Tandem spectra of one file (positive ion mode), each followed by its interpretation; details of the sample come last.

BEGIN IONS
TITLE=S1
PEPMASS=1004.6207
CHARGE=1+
73.0284 2
73.0647 3
87.0440 28 C4H7O2+
89.0596 100 C4H9O2+
90.0630 2
107.0702 3
113.0596 3
117.0909 4
130.0862 4
131.0702 7 C6H11O3+
133.0858 70 C6H13O3+
134.0891 2
175.0964 6 C8H15O4+
177.1120 23 C8H17O4+
219.1223 2
221.1382 4
283.1750 2
987.5993 2
1004.6335 3
END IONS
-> Likely OCCOCCOCCOCCOCCOCCOCCOCCOCCOCCOCCOCCOCCOCCOCCOCCOCCOCCOCCOCCOCCOCCO (C44H90O23, [M+NH4]+). Likely class: Organooxygen compounds. It comes off at 3.8 min.
Candidates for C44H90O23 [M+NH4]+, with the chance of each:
- 0.75 OCCOCCOCCOCCOCCOCCOCCOCCOCCOCCOCCOCCOCCOCCOCCOCCOCCOCCOCCOCCOCCOCCO
- 0.25 none of these

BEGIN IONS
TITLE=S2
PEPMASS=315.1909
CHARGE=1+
56.0497 7 C3H6N+
67.0543 12 C5H7+
81.0698 6 C6H9+
85.0647 10 C5H9O+
95.0854 6 C7H11+
101.0596 8 C5H9O2+
109.1011 19 C8H13+
111.0439 14 C6H7O2+
112.0756 22 C6H10NO+
126.1276 17 C8H16N+
128.0705 12 C6H10NO2+
129.0544 11 C6H9O3+
144.1382 35 C8H18NO+
149.0596 27 C9H9O2+
154.1224 7 C9H16NO+
236.1642 11 C14H22NO2+ (loss of CH5NO3)
254.1747 21 C14H24NO3+ (loss of CH3NO2)
254.2109 67
272.1853 100 C14H26NO4+ (loss of HNCO)
273.1886 8
279.1368 11
297.1810 10 C15H25N2O4+ (loss of H2O)
END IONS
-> Ion formula probably C15H27N2O5+. It comes off at 3.8 min.

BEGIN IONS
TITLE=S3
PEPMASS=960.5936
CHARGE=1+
73.0284 2
73.0648 3
87.0440 26 C4H7O2+
89.0596 100 C4H9O2+
107.0702 2
113.0595 2
117.0909 4
130.0862 2
131.0702 7 C6H11O3+
133.0858 66 C6H13O3+
175.0964 5 C8H15O4+
177.1119 22 C8H17O4+
221.1382 4
960.6045 3 precursor
END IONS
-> Likely OCCOCCOCCOCCOCCOCCOCCOCCOCCOCCOCCOCCOCCOCCOCCOCCOCCOCCOCCOCCOCCO (C42H86O22, [M+NH4]+). Likely class: Organooxygen compounds. It comes off at 3.8 min.
Candidates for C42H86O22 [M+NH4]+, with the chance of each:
- 0.77 OCCOCCOCCOCCOCCOCCOCCOCCOCCOCCOCCOCCOCCOCCOCCOCCOCCOCCOCCOCCOCCO
- 0.23 none of these

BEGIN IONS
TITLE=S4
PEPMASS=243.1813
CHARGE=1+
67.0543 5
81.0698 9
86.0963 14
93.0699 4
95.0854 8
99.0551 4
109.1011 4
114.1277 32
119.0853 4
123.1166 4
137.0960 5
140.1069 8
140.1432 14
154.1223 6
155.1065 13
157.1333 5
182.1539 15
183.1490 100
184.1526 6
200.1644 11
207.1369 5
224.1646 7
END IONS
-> Small ions: 154.1223 C9H16NO+, 140.1432 C9H18N+, 140.1069 C8H14NO+, 114.1277 C7H16N+, 95.0854 C7H11+, 86.0963 C5H12N+, 81.0698 C6H9+. Candidate ion formulas, none certain: C11H23N4O2+, score 0.38. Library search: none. It comes off at 3.9 min.

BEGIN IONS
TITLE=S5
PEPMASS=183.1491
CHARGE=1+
55.0545 25 C4H7+
56.0497 12 C3H6N+
81.0698 19 C6H9+
84.0807 12 C5H10N+ (loss of C5H9NO)
93.0698 17 C7H9+ (loss of C3H10N2O)
95.0490 14 C6H7O+ (loss of C4H12N2)
95.0854 23 C7H11+ (loss of C3H8N2O)
97.0647 16 C6H9O+ (loss of C4H10N2)
97.1010 16 C7H13+ (loss of C3H6N2O)
99.0440 15
99.0550 11 C4H7N2O+ (loss of C6H12)
114.1276 100 C7H16N+ (loss of C3H3NO)
119.0854 12 C9H11+ (loss of CH8N2O)
123.0439 22
123.0802 40 C8H11O+ (loss of C2H8N2)
125.0595 35
137.0959 24 C9H13O+ (loss of CH6N2)
140.1068 56 C8H14NO+ (loss of C2H5N)
140.1431 35 C9H18N+ (loss of HNCO)
147.0802 12
165.0907 40
183.1490 59 precursor
END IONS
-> Ion formula probably C10H19N2O+. It comes off at 3.9 min.

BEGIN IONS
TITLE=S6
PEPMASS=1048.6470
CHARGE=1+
73.0284 3
73.0647 2
87.0440 31 C4H7O2+
89.0596 100 C4H9O2+
90.0629 2
107.0701 2
113.0596 3
117.0908 4
130.0862 3
131.0702 8 C6H11O3+
133.0858 68 C6H13O3+
134.0892 2
175.0964 5 C8H15O4+
177.1120 23 C8H17O4+
219.1225 2
221.1382 3
283.1747 2
1031.6287 2
END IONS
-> Tentatively OCCOCCOCCOCCOCCOCCOCCOCCOCCOCCOCCOCCOCCOCCOCCOCCOCCOCCOCCOCCOCCOCCOCCO (C46H94O24, [M+NH4]+). It comes off at 3.9 min.
Candidates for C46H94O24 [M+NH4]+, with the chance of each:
- 0.67 OCCOCCOCCOCCOCCOCCOCCOCCOCCOCCOCCOCCOCCOCCOCCOCCOCCOCCOCCOCCOCCOCCOCCO
- 0.33 none of these

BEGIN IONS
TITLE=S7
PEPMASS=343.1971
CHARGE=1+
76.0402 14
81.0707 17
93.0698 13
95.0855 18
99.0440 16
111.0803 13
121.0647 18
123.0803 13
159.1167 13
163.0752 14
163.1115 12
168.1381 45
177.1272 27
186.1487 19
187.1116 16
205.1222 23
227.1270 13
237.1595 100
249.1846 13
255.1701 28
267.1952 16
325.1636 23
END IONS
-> Small ions: 168.1381 C10H18NO+, 163.1115 C11H15O+, 159.1167 C12H15+, 123.0803 C8H11O+, 121.0647 C8H9O+, 111.0803 C7H11O+, 99.0440 C5H7O2+, 95.0855 C7H11+, 93.0698 C7H9+. Candidate ion formulas, none certain: C15H27N4O5+, score 0.38. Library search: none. It comes off at 3.8 min.

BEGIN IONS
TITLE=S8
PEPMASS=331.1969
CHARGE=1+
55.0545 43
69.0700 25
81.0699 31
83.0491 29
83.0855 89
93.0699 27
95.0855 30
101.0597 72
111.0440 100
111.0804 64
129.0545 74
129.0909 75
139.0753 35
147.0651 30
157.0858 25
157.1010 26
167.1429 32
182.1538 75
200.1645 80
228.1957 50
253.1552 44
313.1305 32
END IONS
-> Small ions: 129.0909 C7H13O2+, 129.0545 C6H9O3+, 111.0804 C7H11O+, 111.0440 C6H7O2+, 101.0597 C5H9O2+, 95.0855 C7H11+, 93.0699 C7H9+, 83.0855 C6H11+, 83.0491 C5H7O+, 81.0699 C6H9+, 69.0700 C5H9+, 55.0545 C4H7+. Candidate ion formulas, none certain: C14H27N4O5+, score 0.45. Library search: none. It comes off at 3.9 min.

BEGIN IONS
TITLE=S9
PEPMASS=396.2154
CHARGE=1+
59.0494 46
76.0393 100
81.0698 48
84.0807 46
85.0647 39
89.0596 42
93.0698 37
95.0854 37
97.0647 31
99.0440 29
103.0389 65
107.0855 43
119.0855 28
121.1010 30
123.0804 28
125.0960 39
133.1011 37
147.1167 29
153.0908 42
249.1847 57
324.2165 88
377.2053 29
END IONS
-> Small ions: 147.1167 C11H15+, 133.1011 C10H13+, 125.0960 C8H13O+, 123.0804 C8H11O+, 121.1010 C9H13+, 119.0855 C9H11+, 107.0855 C8H11+, 103.0389 C4H7O3+, 99.0440 C5H7O2+, 97.0647 C6H9O+, 95.0854 C7H11+, 93.0698 C7H9+, 89.0596 C4H9O2+, 85.0647 C5H9O+, 84.0807 C5H10N+, 81.0698 C6H9+, 76.0393 C2H6NO2+, 59.0494 C3H7O+. Possible markers: 89.0596 (polyethylene glycol unit), 84.0807 (lysine or pipecolate immonium). Candidate ion formulas, none certain: C24H30NO4+, score 0.23. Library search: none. It comes off at 3.8 min.

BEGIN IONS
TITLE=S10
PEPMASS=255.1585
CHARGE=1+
67.0543 6 C5H7+
81.0698 12 C6H9+
85.0647 6 C5H9O+
93.0698 9 C7H9+
95.0854 12 C7H11+
107.0854 6 C8H11+
109.1011 7 C8H13+
112.0755 7
114.0549 6
123.0803 10 C8H11O+
141.0909 22 C8H13O2+
151.0752 8 C9H11O2+
159.1167 7 C12H15+ (loss of C2H8O4)
168.1380 8
169.0857 100 C9H13O3+ (loss of C5H10O)
177.1272 8 C12H17O+ (loss of C2H6O3)
194.1538 12
209.1531 17 C13H21O2+ (loss of CH2O2)
212.1643 8
219.1376 12 C14H19O2+ (loss of 2 H2O)
220.1325 8
237.1616 26
END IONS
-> C14H23O4+; most likely C14H22O4 as [M+H]+. No structure assigned. It comes off at 3.9 min.

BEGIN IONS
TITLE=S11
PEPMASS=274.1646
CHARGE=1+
69.0711 7
76.0405 19
81.0710 8
93.0711 7
95.0867 7
97.0660 7
135.1167 24 C10H15+
153.1272 22 C10H17O+
168.1380 42 C10H18NO+
169.1414 8
186.1487 8 C10H20NO2+ (loss of C3H4O3)
194.1537 13 C12H20NO+ (loss of CH4O4)
199.1324 7 C11H19O3+ (loss of C2H5NO2)
210.1487 61 C12H20NO2+ (loss of CH2O2 + H2O)
217.1431 84 C11H21O4+ (loss of C2H3NO)
223.1438 9
228.1593 33 C12H22NO3+ (loss of CH2O2)
237.1595 100
238.1426 8 C13H20NO3+ (loss of 2 H2O)
238.1627 23
255.1702 47
256.1528 53
END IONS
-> C13H24NO5+; most likely C13H23NO5 as [M+H]+. No structure assigned. Likely class: Carboxylic acids and derivatives. It comes off at 3.8 min.
Candidates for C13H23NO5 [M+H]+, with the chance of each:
- 0.19 O=C(O)CCCCCCCCCC(=O)NCC(=O)O (in silico)
- 0.81 none of these

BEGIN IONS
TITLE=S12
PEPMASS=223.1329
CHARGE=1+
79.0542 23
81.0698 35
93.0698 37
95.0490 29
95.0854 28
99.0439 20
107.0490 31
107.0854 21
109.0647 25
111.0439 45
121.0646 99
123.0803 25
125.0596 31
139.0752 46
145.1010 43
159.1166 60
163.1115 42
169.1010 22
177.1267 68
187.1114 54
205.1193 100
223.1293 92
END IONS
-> Precursor loses 2 H2O to 187.1114, CH2O2 to 177.1267, C2H4O2 to 163.1115, CH2O2 + H2O to 159.1166. Small ions: 163.1115 C11H15O+, 159.1166 C12H15+, 145.1010 C11H13+, 125.0596 C7H9O2+, 123.0803 C8H11O+, 121.0646 C8H9O+, 111.0439 C6H7O2+, 109.0647 C7H9O+, 107.0854 C8H11+, 107.0490 C7H7O+, 99.0439 C5H7O2+, 95.0854 C7H11+, 95.0490 C6H7O+, 93.0698 C7H9+, 81.0698 C6H9+, 79.0542 C6H7+. Formula: undetermined. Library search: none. It comes off at 3.8 min.

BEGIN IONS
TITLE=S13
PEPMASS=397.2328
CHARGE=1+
76.0393 31 C2H6NO2+
81.0699 36 C6H9+
84.0808 56 C5H10N+
85.0648 47 C5H9O+
93.0699 38 C7H9+
95.0491 30 C6H7O+
95.0855 39 C7H11+
107.0854 59 C8H11+
109.0648 30 C7H9O+
110.0713 40
123.0804 34 C8H11O+
125.0961 38 C8H13O+
133.1010 30 C10H13+
153.0909 100 C9H13O2+
157.1010 38 C12H13+
197.1167 43 C11H17O3+
209.1167 57 C12H17O3+
213.1112 40 C11H17O4+
301.1792 45 C19H25O3+ (loss of CH8N2O3)
319.1900 53 C19H27O4+ (loss of CH6N2O2)
337.2094 58
397.2375 37 precursor
END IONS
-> Ion formula probably C20H33N2O6+. It comes off at 3.8 min.

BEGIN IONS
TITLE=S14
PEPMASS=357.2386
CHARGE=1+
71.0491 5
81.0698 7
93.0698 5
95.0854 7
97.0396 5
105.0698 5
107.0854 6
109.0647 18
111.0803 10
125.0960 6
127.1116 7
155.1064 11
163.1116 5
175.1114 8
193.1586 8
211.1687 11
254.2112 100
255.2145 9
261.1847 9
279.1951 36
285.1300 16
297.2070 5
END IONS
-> Small ions: 155.1064 C9H15O2+, 127.1116 C8H15O+, 125.0960 C8H13O+, 111.0803 C7H11O+, 109.0647 C7H9O+, 107.0854 C8H11+, 105.0698 C8H9+, 95.0854 C7H11+, 81.0698 C6H9+. Candidate ion formulas, none certain: C18H33N2O5+, score 0.21. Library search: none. It comes off at 3.9 min.

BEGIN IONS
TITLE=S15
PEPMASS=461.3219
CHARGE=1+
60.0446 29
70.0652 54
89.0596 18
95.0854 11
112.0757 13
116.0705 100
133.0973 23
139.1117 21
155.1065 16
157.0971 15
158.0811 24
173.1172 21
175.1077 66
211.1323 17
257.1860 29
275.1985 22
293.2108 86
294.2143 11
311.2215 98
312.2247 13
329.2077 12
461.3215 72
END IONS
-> Small ions: 173.1172 C9H17O3+, 158.0811 C7H12NO3+, 157.0971 C7H13N2O2+, 155.1065 C9H15O2+, 139.1117 C9H15O+, 133.0973 C5H13N2O2+, 116.0705 C5H10NO2+, 112.0757 C6H10NO+, 95.0854 C7H11+, 89.0596 C4H9O2+, 70.0652 C4H8N+, 60.0446 C2H6NO+. Possible markers: 89.0596 (polyethylene glycol unit), 70.0652 (proline immonium). Candidate ion formulas, none certain: C23H45N2O7+, score 0.35. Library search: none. It comes off at 3.8 min.

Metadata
Source given for the study: built environment
Mass spectrometer: Q Exactive
Method: C18 positive ESI Q Exactive Plus
Extract: 50% ethanol
Setting: research building
Material: metal surface swab
Surface location: door_handle_lab
Study: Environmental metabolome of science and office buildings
